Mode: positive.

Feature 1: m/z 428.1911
(273.1124, 58), (287.1281, 53) C17H19O4+, (301.1071, 51) C17H17O5+, (315.1227, 65) C18H19O5+, (315.1592, 64) C19H23O4+, (333.1330, 89) C18H21O6+ loss of C2H9NO3, (343.1544, 51), (347.1488, 54) C19H23O6+ loss of CH7NO3, (347.1857, 54), (351.1443, 53) C18H23O7+ loss of C2H7NO2, (361.1279, 78) C19H21O7+ loss of CH9NO2, (361.1656, 60), (365.1594, 63) C19H25O7+ loss of CH5NO2, (375.1808, 65), (379.1389, 85) C19H23O8+ loss of CH7NO, (393.1534, 100), (393.1923, 85), (411.1599, 59)
Annotation: Likely formula C20H26O9 ([M+NH4]+, ion C20H30NO9+). (p = 0.95). It comes off at 409 s.

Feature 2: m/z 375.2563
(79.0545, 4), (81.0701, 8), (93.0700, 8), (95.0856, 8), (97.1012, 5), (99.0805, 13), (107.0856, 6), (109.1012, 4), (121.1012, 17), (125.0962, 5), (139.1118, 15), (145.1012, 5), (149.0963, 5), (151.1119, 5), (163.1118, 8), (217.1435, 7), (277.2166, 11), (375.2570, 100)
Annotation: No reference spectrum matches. Tentative formulas, best first: C20H39O4S+ (100% of fragment height). If right, neutral C20H38O4S, [M+H]+. Under C20H39O4S+: main product ions: 277.2166 C18H29O2+, 217.1435 C11H21O4+, 163.1118 C11H15O+, 151.1119 C10H15O+, 149.0963 C10H13O+, 145.1012 C11H13+, 139.1118 C9H15O+, 125.0962 C8H13O+, 121.1012 C9H13+, 109.1012 C8H13+, 107.0856 C8H11+, 99.0805 C6H11O+, 97.1012 C7H13+, 95.0856 C7H11+, 93.0700 C7H9+, 81.0701 C6H9+, 79.0545 C6H7+. It comes off at 429 s.

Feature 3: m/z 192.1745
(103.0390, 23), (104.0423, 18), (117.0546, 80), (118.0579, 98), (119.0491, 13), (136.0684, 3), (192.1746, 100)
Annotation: Tentative composition C13H22N+. Another ion of the same compound would help confirm this. Some main peaks are unassigned, so the spectrum may be mixed. It comes off at 423 s.

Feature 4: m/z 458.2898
(95.0856, 24) C7H11+, (145.1011, 25) C11H13+, (157.1012, 25) C12H13+, (159.1169, 16) C12H15+, (161.0963, 16) C11H13O+, (251.1441, 22) C18H19O+, (269.1540, 28) C18H21O2+, (285.1121, 16) C17H17O4+, (297.1485, 31) C19H21O3+, (315.1583, 32), (331.1175, 18), (345.1332, 17), (349.1281, 16), (363.1441, 23), (391.1382, 22), (409.1461, 24), (423.1573, 23), (458.2905, 100) C27H40NO5+ precursor
Annotation: Composition C27H40NO5+; not identified further. This scan alone may not settle the call. (p = 0.95). It comes off at 422 s.

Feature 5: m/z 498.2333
(241.1229, 40) C16H17O2+, (269.1171, 45) C17H17O3+, (283.1331, 48), (311.1277, 44), (325.1435, 51), (343.1544, 49), (353.1383, 44) C21H21O5+, (357.1703, 50) C21H25O5+, (371.1493, 57) C21H23O6+, (385.1649, 71) C22H25O6+, (403.1372, 39), (403.1812, 52), (413.1578, 47), (417.1966, 48), (431.1744, 73), (445.1848, 48) C24H29O8+ loss of 2 H2O + NH3, (449.1890, 60), (463.1990, 100)
Annotation: Likely formula C24H32O10 ([M+NH4]+, ion C24H36NO10+). (p = 0.96). It comes off at 417 s.

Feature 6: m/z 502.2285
(87.0443, 50) C4H7O2+, (89.0597, 67) C4H9O2+, (99.0441, 57) C5H7O2+, (109.0650, 60) C7H9O+, (167.0709, 50) C9H11O3+, (181.0861, 52) C10H13O3+, (227.1093, 48), (231.1013, 50) C14H15O3+, (269.1171, 50) C17H17O3+, (287.1279, 51), (315.1232, 61), (357.1334, 56) C20H21O6+, (375.1455, 65), (389.1598, 53) C21H25O7+, (407.1757, 69), (435.1675, 100), (449.1748, 52), (453.1843, 59)
Annotation: Tentative composition C23H36NO11+. (p = 0.56). It comes off at 427 s.

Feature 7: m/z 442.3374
(115.0754, 8) C6H11O2+, (117.0910, 100) C6H13O2+, (175.1330, 40) C9H19O3+, (233.1747, 12) C12H25O4+, (287.1279, 6), (301.1436, 6), (315.1227, 7), (329.1384, 8), (333.1332, 6), (347.1493, 9), (361.1649, 6), (365.1595, 6), (375.1439, 9), (379.1764, 7), (393.1539, 10), (407.1698, 13), (425.1833, 6), (425.3098, 11)
Annotation: Likely PPG (7), CC(O)COC(C)COC(C)COC(C)COC(C)COC(C)COC(C)CO or a close isomer (C21H44O8, [M+NH4]+). Class: Organooxygen compounds. (p = 0.78). It comes off at 426 s.
Chance of each structure for C21H44O8 [M+NH4]+: PPG (7), CC(O)COC(C)COC(C)COC(C)COC(C)COC(C)COC(C)CO (10%); other (90%)

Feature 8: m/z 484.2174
(109.0648, 45) C7H9O+, (269.1184, 48), (283.1339, 57), (297.1134, 46), (311.1288, 66), (329.1394, 63), (339.1235, 47) C20H19O5+, (343.1548, 62) C20H23O5+, (357.1340, 65) C20H21O6+, (371.1496, 87) C21H23O6+, (375.1452, 59) C20H23O7+, (389.1595, 97) C21H25O7+ loss of C2H9NO3, (407.1709, 49) C21H27O8+ loss of C2H7NO2, (417.1505, 94), (421.1870, 46) C22H29O8+ loss of CH5NO2, (431.2196, 48), (435.1639, 92), (449.1757, 100)
Annotation: Composition C23H34NO10+; not identified further. (p = 1.00). It comes off at 426 s.

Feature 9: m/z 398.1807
(257.1173, 47) C16H17O3+, (275.1280, 37) C16H19O4+, (285.1125, 40) C17H17O4+, (285.1487, 49) C18H21O3+, (303.1229, 71) C17H19O5+ loss of C2H9NO3, (303.1593, 49) C18H23O4+ loss of CH5NO4, (317.1382, 44) C18H21O5+ loss of CH7NO3, (317.1750, 60), (321.1334, 39) C17H21O6+ loss of C2H7NO2, (331.1175, 45) C18H19O6+ loss of CH9NO2, (331.1544, 44), (335.1488, 59) C18H23O6+ loss of CH5NO2, (345.1702, 63), (349.1280, 63) C18H21O7+ loss of CH7NO, (363.1430, 95), (363.1808, 100), (381.1537, 81) C19H25O8+ loss of NH3, (381.1923, 44)
Annotation: Likely formula C19H24O8 ([M+NH4]+, ion C19H28NO8+). (p = 0.99). It comes off at 407 s.

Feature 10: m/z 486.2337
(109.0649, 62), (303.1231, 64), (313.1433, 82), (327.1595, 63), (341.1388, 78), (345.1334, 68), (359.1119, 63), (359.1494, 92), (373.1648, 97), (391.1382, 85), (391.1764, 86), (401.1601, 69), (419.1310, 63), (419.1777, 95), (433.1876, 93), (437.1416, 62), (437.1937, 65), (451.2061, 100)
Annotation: Composition C23H36NO10+; not identified further. It comes off at 412 s.

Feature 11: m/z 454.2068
(271.1331, 41) C17H19O3+, (299.1279, 44), (313.1432, 55) C19H21O4+, (327.1227, 48) C19H19O5+, (341.1379, 41) C20H21O5+, (341.1753, 41) C21H25O4+, (345.1333, 45) C19H21O6+, (359.1488, 77) C20H23O6+ loss of C2H9NO3, (373.1640, 46) C21H25O6+ loss of CH7NO3, (377.1595, 44) C20H25O7+ loss of C2H7NO2, (387.1435, 62) C21H23O7+ loss of CH9NO2, (387.1819, 40), (391.1735, 55), (401.2012, 54), (405.1514, 78), (419.1621, 100), (419.2112, 50), (437.1773, 68)
Annotation: Likely formula C22H28O9 ([M+NH4]+, ion C22H32NO9+). (p = 0.98). It comes off at 442 s.

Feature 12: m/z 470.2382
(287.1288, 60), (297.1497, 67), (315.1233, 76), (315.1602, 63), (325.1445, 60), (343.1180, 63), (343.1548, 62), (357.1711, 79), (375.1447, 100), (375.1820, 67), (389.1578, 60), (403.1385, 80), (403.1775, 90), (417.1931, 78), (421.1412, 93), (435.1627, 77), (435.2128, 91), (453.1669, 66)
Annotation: Composition C23H36NO9+; not identified further. It comes off at 439 s.

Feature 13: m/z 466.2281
(87.0442, 63) C4H7O2+, (105.0547, 11) C4H9O3+, (155.0704, 100) C8H11O3+, (173.0812, 34) C8H13O4+, (191.0915, 18) C8H15O5+, (241.1045, 8), (259.1176, 38) C12H19O6+, (277.1282, 17) C12H21O7+, (345.1557, 8) C16H25O8+, (363.1631, 7), (371.1489, 6), (385.2043, 5), (399.1368, 5), (413.1997, 7), (417.1494, 5), (431.1662, 7), (431.2176, 8), (449.1700, 6)
Annotation: [M+NH4]+ of C20H32O11, probably CC(O)CC(=O)OC(C)CC(=O)OC(C)CC(=O)OC(C)CC(=O)OC(C)CC(=O)O. Class: Carboxylic acids and derivatives. (p = 0.71). It comes off at 441 s.
Chance of each structure for C20H32O11 [M+NH4]+: CC(O)CC(=O)OC(C)CC(=O)OC(C)CC(=O)OC(C)CC(=O)OC(C)CC(=O)O (71%); other (29%)

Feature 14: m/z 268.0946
(81.0337, 22) C5H5O+, (95.0491, 5) C6H7O+, (105.0335, 5) C7H5O+, (109.0284, 6) C6H5O2+, (123.0440, 13) C7H7O2+, (141.0546, 12) C7H9O3+, (151.0390, 14) C8H7O3+, (155.0703, 48) C8H11O3+, (165.0547, 22) C9H9O3+, (169.0051, 18) C9H6KO+ loss of C2H13NO3, (169.0495, 8) C8H9O4+ loss of C3H10KN, (177.0313, 3), (183.0652, 6) C9H11O4+ loss of C2H8KN, (187.0156, 4), (205.0263, 5) C9H10KO3+ loss of C2H9NO, (219.0419, 100) C10H12KO3+ loss of CH7NO, (237.0524, 41) C10H14KO4+ loss of CH5N, (251.0681, 17) C11H16KO4+ loss of NH3
Annotation: Tentative composition C11H19KNO4+. Another ion of the same compound would help confirm this. (p = 0.78). It comes off at 414 s.

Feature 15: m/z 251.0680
(81.0337, 76) C5H5O+, (95.0491, 23) C6H7O+, (99.0440, 13) C5H7O2+, (105.0335, 25) C7H5O+, (109.0284, 20) C6H5O2+, (123.0440, 34) C7H7O2+, (133.0284, 9) C8H5O2+, (137.0597, 13) C8H9O2+, (141.0102, 12) C7H6ClO+, (141.0546, 36) C7H9O3+, (151.0390, 29) C8H7O3+, (155.0703, 100) C8H11O3+ loss of C2H5ClO2, (165.0547, 52) C9H9O3+ loss of CH7ClO2, (169.0051, 36) C8H6ClO2+ loss of C2H10O3, (169.0495, 18) C8H9O4+ loss of C2H7ClO, (183.0654, 10) C9H11O4+ loss of CH5ClO, (219.0420, 85) C9H12ClO4+ loss of CH4O, (237.0525, 27) C9H14ClO5+ loss of CH2
Annotation: Likely formula C10H15ClO5 ([M+H]+, ion C10H16ClO5+). (p = 0.80). It comes off at 414 s.

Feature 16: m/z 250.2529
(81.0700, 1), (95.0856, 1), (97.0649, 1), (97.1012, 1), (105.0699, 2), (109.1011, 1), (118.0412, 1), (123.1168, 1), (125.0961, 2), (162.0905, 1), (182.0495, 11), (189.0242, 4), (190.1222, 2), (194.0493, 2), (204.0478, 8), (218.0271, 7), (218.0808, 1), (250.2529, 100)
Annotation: Tentative composition C17H32N+. This scan alone may not settle the call. It comes off at 433 s.

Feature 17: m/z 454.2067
(253.1231, 35), (299.1280, 44), (313.1436, 52) C19H21O4+, (327.1224, 39) C19H19O5+, (331.1544, 34) C19H23O5+, (341.1382, 55) C20H21O5+, (341.1753, 35) C21H25O4+, (359.1490, 67) C20H23O6+ loss of C2H9NO3, (373.1644, 50) C21H25O6+ loss of CH7NO3, (377.1597, 38) C20H25O7+ loss of C2H7NO2, (387.1432, 56) C21H23O7+ loss of CH9NO2, (391.1754, 50) C21H27O7+ loss of CH5NO2, (401.1587, 45) C22H25O7+ loss of 2 H2O + NH3, (401.1972, 42), (405.1532, 58), (419.1652, 100), (419.2122, 36), (437.1815, 61) C22H29O9+ loss of NH3
Annotation: Likely formula C22H28O9 ([M+NH4]+, ion C22H32NO9+). (p = 0.95). It comes off at 419 s.

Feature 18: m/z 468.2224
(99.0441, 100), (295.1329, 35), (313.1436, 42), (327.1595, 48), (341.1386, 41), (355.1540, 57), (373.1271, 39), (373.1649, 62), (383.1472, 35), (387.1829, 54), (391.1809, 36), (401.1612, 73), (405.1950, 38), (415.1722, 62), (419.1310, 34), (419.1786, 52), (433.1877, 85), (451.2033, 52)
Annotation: Likely formula C23H30O9 ([M+NH4]+, ion C23H34NO9+). It comes off at 418 s.

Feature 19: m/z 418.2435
(99.0441, 18) C5H7O2+, (101.0597, 12) C5H9O2+, (111.0441, 27) C6H7O2+, (129.0546, 30) C6H9O3+, (147.0653, 15) C6H11O4+, (159.1170, 9) C12H15+, (161.1326, 5) C12H17+, (183.1017, 14) C10H15O3+, (187.1118, 5) C13H15O+, (189.1275, 8) C13H17O+, (201.1122, 54) C10H17O4+, (205.1223, 22) C13H17O2+, (233.1171, 5), (251.1277, 5), (253.1436, 13) C14H21O4+, (295.1542, 100), (329.1600, 5) C16H25O7+ loss of C4H11NO, (401.2183, 21) C20H33O8+ loss of NH3
Annotation: Composition C20H36NO8+; not identified further. (p = 0.98). It comes off at 421 s.

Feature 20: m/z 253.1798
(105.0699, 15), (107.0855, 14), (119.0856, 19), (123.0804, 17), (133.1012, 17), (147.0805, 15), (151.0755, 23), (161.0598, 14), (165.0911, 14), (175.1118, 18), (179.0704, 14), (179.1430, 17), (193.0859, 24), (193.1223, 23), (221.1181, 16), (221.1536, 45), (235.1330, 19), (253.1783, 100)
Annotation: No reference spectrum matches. No formula scored well. Precursor loses CH4O to 221.1536. Low-mass fragments fit 165.0911 C10H13O2+, 151.0755 C9H11O2+, 133.1012 C10H13+, 123.0804 C8H11O+, 119.0856 C9H11+, 107.0855 C8H11+, 105.0699 C8H9+. It comes off at 438 s.

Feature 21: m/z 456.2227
(283.1330, 47), (287.1281, 46), (301.1433, 50), (315.1226, 51), (315.1596, 51) C19H23O4+, (329.1385, 58) C19H21O5+, (343.1541, 86) C20H23O5+, (361.1275, 61) C19H21O7+ loss of C3H13NO2, (361.1654, 80) C20H25O6+ loss of C2H9NO3, (371.1493, 55) C21H23O6+ loss of CH11NO3, (375.1806, 66) C21H27O6+ loss of CH7NO3, (389.1214, 48), (389.1602, 74) C21H25O7+ loss of CH9NO2, (403.1754, 71) C22H27O7+ loss of 2 H2O + NH3, (407.1324, 58), (407.1711, 57) C21H27O8+ loss of CH7NO, (421.1444, 52), (421.1928, 100)
Annotation: Composition C22H34NO9+; not identified further. (p = 1.00). It comes off at 409 s.

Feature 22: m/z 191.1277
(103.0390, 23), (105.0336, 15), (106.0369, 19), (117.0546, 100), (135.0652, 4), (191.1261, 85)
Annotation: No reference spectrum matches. Tentative formulas, best first: C9H19O4+ (74% of fragment height). If right, neutral C9H18O4, [M+H]+. Under C9H19O4+: fragment formulas: 117.0546 C5H9O3+, 103.0390 C4H7O3+. It comes off at 431 s.

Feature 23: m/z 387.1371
(95.0492, 3), (105.0335, 100) C7H5O+, (122.0600, 10) C7H8NO+, (146.0600, 6) C9H8NO+, (148.0756, 32) C9H10NO+, (151.0213, 4), (174.0550, 8) C10H8NO2+, (176.0528, 32) C10H10NS+, (205.0318, 12) C11H9O2S+, (217.0979, 11) C12H13N2O2+, (223.0423, 3), (280.0791, 10) C17H14NOS+, (298.0896, 20) C17H16NO2S+ loss of C3H7NO2, (326.0845, 10) C18H16NO3S+ loss of C2H7NO
Annotation: Likely formula C20H22N2O4S ([M+H]+, ion C20H23N2O4S+). (p = 0.90). It comes off at 425 s.

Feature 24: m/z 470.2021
(287.1280, 47) C17H19O4+, (297.1125, 58), (315.1228, 59), (329.1384, 62) C19H21O5+, (343.1174, 54) C19H19O6+, (357.1330, 54) C20H21O6+, (357.1706, 53) C21H25O5+, (361.1278, 49) C19H21O7+, (375.1437, 92) C20H23O7+ loss of C2H9NO3, (389.1592, 50) C21H25O7+ loss of CH7NO3, (403.1381, 79) C21H23O8+ loss of CH9NO2, (403.1775, 51), (407.1699, 51) C21H27O8+ loss of CH5NO2, (417.1977, 57), (421.1449, 84), (435.1550, 100), (435.2079, 49), (453.1697, 52)
Annotation: Likely formula C22H28O10 ([M+NH4]+, ion C22H32NO10+). (p = 0.96). It comes off at 411 s.

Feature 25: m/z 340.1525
(111.0441, 20) C6H7O2+, (117.0699, 33) C9H9+, (131.0856, 20) C10H11+, (159.0805, 53) C11H11O+, (163.0754, 52) C10H11O2+, (177.0910, 97) C11H13O2+, (187.0754, 42) C12H11O2+, (191.1067, 29) C12H15O2+, (195.0571, 23) C11H12ClO+, (195.1015, 29) C11H15O3+, (205.0860, 46), (213.0678, 44) C11H14ClO2+, (237.1122, 100), (241.0626, 25) C12H14ClO3+ loss of C2H13NO3, (259.0733, 56) C12H16ClO4+ loss of C2H11NO2, (273.0886, 29) C13H18ClO4+ loss of CH9NO2, (277.0836, 26) C12H18ClO5+ loss of C2H9NO, (291.0984, 38)
Annotation: Tentative composition C14H27ClNO6+. (p = 0.75). It comes off at 415 s.

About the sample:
Source given for the study: environmental samples
Mass spectrometer: Q Exactive
Preparation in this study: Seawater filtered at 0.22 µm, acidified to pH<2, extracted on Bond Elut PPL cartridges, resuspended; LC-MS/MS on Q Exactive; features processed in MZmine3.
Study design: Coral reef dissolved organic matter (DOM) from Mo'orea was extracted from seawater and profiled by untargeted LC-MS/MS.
Setting: coral reef, Mo'orea
Material: seawater DOM (PPL extract)
Method: Q Exactive LC-MS/MS, PPL extract
Study: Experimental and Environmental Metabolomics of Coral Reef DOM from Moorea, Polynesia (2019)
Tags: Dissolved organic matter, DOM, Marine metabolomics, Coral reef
